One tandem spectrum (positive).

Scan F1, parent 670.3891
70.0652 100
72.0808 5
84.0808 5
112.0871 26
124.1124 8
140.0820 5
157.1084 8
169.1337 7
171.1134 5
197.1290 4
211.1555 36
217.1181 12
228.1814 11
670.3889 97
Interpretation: Likely formula C29H51N9O9 ([M+H]+, ion C29H52N9O9+). Eluted at 3.2 min.
Chance of each structure for C29H51N9O9 [M+H]+: CC(C)C(NC(=O)C(N)CCCNC(=N)N)C(=O)N1CCCC1C(=O)NC(C(=O)N1CCCC1C(=O)NC(C(=O)O)C(C)O)C(C)O (in silico) 0.11; none of these 0.89
Assigned peaks: 670.3889: C29H52N9O9+ precursor; 228.1814: C10H22N5O+; 217.1181: C9H17N2O4+; 211.1555: C10H19N4O+; 171.1134: C8H15N2O2+; 169.1337: C9H17N2O+; 157.1084: C6H13N4O+; 140.0820: C6H10N3O+; 124.1124: C8H14N+; 112.0871: C5H10N3+; 84.0808: C5H10N+; 72.0808: C4H10N+; 70.0652: C4H8N+

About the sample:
Organism or sample type: Mus musculus
Instrument: Q Exactive
Study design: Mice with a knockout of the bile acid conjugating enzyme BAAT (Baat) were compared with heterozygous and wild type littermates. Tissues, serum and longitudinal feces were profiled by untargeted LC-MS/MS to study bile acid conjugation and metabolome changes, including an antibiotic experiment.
Run details: material: feces; extract: 70% methanol; genotype: Baat knockout
Study: BAAT knockout mouse metabolome
Keywords: Mouse, bile acid, BAAT
